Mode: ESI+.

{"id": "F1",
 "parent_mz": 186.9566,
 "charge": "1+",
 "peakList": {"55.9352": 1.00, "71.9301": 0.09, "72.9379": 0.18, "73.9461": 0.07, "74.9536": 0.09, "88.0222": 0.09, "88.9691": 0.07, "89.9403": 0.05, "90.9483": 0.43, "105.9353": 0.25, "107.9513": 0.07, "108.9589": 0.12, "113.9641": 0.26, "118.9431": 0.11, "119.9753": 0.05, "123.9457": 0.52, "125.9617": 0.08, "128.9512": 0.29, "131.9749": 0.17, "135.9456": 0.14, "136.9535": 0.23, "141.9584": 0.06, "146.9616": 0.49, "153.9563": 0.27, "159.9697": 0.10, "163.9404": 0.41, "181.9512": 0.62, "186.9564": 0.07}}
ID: Reads as inorganic or metal-containing ion. Eluted at 4.6 min.

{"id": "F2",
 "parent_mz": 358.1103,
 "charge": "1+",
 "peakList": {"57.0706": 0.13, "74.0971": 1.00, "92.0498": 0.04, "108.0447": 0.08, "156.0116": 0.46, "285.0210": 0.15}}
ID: Unknown. Eluted at 4.7 min.

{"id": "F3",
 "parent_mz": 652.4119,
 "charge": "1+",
 "peakList": {"87.0450": [0.09, "C4H7O2+"], "88.0276": 0.06, "89.0603": [1.00, "C4H9O2+"], "101.8703": 0.07, "133.0860": [0.46, "C6H13O3+"], "162.8682": 0.07, "177.1127": [0.06, "C8H17O4+"], "222.8076": 0.14, "316.2366": 0.06, "468.1046": 0.06}}
ID: [M+NH4]+ of C28H58O15, probably HO-PEG14-OH, OCCOCCOCCOCCOCCOCCOCCOCCOCCOCCOCCOCCOCCOCCO. Class: Organooxygen compounds. Eluted at 4.7 min.
Ranked candidates for C28H58O15 [M+NH4]+: HO-PEG14-OH, OCCOCCOCCOCCOCCOCCOCCOCCOCCOCCOCCOCCOCCOCCO, p=0.83 | other, p=0.17

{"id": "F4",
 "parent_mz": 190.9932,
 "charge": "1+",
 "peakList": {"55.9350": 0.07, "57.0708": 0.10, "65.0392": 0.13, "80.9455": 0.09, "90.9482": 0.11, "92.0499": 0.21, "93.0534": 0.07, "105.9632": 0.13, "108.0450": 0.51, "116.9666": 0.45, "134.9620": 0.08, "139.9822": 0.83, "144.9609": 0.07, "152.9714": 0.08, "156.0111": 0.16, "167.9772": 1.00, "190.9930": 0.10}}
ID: Reads as inorganic or metal-containing ion. Eluted at 4.7 min.

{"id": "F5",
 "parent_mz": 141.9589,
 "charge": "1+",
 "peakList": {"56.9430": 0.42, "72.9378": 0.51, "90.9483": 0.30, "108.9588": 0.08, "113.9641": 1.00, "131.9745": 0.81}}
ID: Reads as inorganic or metal-containing ion. Eluted at 4.7 min.

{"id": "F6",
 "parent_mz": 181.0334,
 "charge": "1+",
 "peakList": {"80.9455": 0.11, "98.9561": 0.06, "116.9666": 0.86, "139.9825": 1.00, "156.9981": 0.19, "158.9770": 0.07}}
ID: Reads as inorganic or metal-containing ion. Eluted at 4.7 min.

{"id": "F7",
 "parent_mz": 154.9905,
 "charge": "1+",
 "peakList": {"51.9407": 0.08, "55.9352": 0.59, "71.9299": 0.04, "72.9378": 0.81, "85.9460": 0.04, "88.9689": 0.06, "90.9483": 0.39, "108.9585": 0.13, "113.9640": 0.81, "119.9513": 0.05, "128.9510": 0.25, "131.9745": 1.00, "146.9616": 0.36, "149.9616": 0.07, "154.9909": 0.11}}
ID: Reads as inorganic or metal-containing ion. Eluted at 4.7 min.

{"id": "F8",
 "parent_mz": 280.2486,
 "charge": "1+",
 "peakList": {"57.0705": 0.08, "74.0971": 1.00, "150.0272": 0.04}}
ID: Unassigned. Eluted at 4.8 min.

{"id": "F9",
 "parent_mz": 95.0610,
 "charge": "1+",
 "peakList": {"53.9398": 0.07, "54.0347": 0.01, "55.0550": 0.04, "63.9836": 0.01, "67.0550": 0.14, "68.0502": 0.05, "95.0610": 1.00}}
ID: Neutral losses: HCN to 68.0502. Eluted at 4.9 min.

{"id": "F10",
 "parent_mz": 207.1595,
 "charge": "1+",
 "peakList": {"55.0550": [0.16, "C4H7+ (loss of C6H16O4)"], "57.0707": [0.39, "C4H9+ (loss of C6H14O4)"], "83.0609": 0.07, "83.0862": [0.06, "C6H11+ (loss of C4H12O4)"], "89.0603": [1.00, "C4H9O2+ (loss of C6H14O2)"], "101.0969": [0.14, "C6H13O+ (loss of C4H10O3)"], "107.0710": [0.05, "C4H11O3+ (loss of C6H12O)"], "124.0873": 0.07, "133.0863": [0.07, "C6H13O3+ (loss of C4H10O)"], "148.0874": 0.09, "151.0968": [0.05, "C6H15O4+ (loss of C4H8)"], "165.1138": [0.19, "C7H17O4+ (loss of C3H6)"], "166.0979": 0.04}}
ID: [M+H]+ of C10H22O4, probably Triethylene glycol monobutyl ether, CCCCOCCOCCOCCO. Class: Organooxygen compounds. Eluted at 4.9 min.
Ranked candidates for C10H22O4 [M+H]+: Triethylene glycol monobutyl ether, CCCCOCCOCCOCCO, p=0.87 | other, p=0.13

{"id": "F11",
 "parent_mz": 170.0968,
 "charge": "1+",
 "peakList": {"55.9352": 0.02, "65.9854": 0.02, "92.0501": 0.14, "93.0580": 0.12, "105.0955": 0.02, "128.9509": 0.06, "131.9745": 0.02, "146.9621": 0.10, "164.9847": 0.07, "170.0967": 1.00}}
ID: The ion is C12H12N+. Eluted at 5.1 min.

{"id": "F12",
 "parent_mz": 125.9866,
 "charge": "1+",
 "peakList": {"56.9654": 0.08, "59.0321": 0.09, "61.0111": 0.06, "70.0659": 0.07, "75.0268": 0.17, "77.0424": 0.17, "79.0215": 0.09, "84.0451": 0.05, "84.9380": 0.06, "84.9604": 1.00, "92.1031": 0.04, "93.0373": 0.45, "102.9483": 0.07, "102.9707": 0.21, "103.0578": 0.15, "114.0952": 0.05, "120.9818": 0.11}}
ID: Reads as inorganic or metal-containing ion. Eluted at 5.1 min.

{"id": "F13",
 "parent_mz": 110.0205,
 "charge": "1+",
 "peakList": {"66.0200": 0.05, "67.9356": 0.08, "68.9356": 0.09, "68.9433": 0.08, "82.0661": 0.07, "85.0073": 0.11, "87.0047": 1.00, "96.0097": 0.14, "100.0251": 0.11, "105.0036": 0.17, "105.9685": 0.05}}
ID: Reads as magnesium adduct ion (MgC2H4N3O+). Eluted at 5.2 min.

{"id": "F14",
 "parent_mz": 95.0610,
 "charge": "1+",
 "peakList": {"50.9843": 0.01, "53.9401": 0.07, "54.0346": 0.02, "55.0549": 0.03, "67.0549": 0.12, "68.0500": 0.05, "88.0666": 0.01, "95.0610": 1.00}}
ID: Likely formula C5H6N2 ([M+H]+, ion C5H7N2+). Eluted at 5.3 min.

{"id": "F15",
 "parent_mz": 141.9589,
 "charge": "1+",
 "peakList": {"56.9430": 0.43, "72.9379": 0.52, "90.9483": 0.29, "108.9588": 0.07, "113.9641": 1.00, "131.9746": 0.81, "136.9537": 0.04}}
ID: Reads as inorganic or metal-containing ion. Eluted at 5.3 min.

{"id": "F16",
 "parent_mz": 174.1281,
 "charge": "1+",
 "peakList": {"57.0705": [0.10, "C4H9+ (loss of C8H7N)"], "71.0854": [0.03, "C5H11+ (loss of C7H5N)"], "79.9229": 0.03, "84.1205": 0.02, "88.0220": 0.03, "89.9639": 0.05, "90.9480": 0.04, "118.0651": [0.05, "C8H8N+ (loss of C4H8)"], "132.0810": [0.24, "C9H10N+ (loss of C3H6)"], "144.0809": [0.03, "C10H10N+ (loss of C2H6)"], "145.0885": [0.05, "C10H11N+•"], "148.9774": 0.04, "151.9374": 0.04, "159.1046": [0.07, "C11H13N+•"], "174.1280": [1.00, "precursor"]}}
ID: Likely formula C12H15N ([M+H]+, ion C12H16N+). Eluted at 5.4 min.
Ranked candidates for C12H15N [M+H]+: 2,2,4-Trimethyl-1,2-dihydroquinoline, CC1=CC(C)(C)Nc2ccccc21, p=0.34 | 3-tert-butyl-1H-indole, CC(C)(C)c1c[nH]c2ccccc12, p=0.06 | 2-tert-butyl-3H-indole, CC(C)(C)C1=Nc2ccccc2C1, p=0.04 | other, p=0.56

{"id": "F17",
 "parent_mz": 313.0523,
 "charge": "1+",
 "peakList": {"122.0715": [0.07, "C6H8N3+ (loss of C6H6ClNO2S)"], "124.0872": [0.44, "C6H10N3+ (loss of C6H4ClNO2S)"], "126.0114": [0.12, "C6H5ClN+ (loss of C6H9N3O2S)"], "142.0058": [0.26, "C6H5ClNO+ (loss of C6H9N3OS)"], "189.9729": [0.27, "C6H5ClNO2S+ (loss of C6H9N3)"], "204.0440": 1.00, "211.0979": [0.12, "C12H11N4+ (loss of H3ClO2S)"], "313.0522": [0.43, "precursor"]}}
ID: The ion is C12H14ClN4O2S+. Class: Benzene and substituted derivatives. Eluted at 5.6 min.

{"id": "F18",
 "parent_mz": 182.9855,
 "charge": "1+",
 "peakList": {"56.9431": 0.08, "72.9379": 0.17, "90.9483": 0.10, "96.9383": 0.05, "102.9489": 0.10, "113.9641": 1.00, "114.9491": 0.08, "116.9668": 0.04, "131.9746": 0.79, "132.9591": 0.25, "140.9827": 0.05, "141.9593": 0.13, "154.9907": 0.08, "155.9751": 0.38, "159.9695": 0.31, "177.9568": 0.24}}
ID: Reads as inorganic or metal-containing ion. Eluted at 5.7 min.

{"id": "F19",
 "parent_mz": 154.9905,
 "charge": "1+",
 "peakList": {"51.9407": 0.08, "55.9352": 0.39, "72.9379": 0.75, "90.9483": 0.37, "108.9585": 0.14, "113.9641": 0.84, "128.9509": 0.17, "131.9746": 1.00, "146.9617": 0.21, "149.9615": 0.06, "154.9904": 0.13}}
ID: Reads as inorganic or metal-containing ion. Eluted at 5.7 min.

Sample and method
MS platform: Q Exactive HF
Preparation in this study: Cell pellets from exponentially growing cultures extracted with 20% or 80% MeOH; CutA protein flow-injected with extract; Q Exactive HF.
Run type: pooled QC
Project: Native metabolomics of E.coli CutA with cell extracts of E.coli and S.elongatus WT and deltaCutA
Tags: CutA, native metabolomics
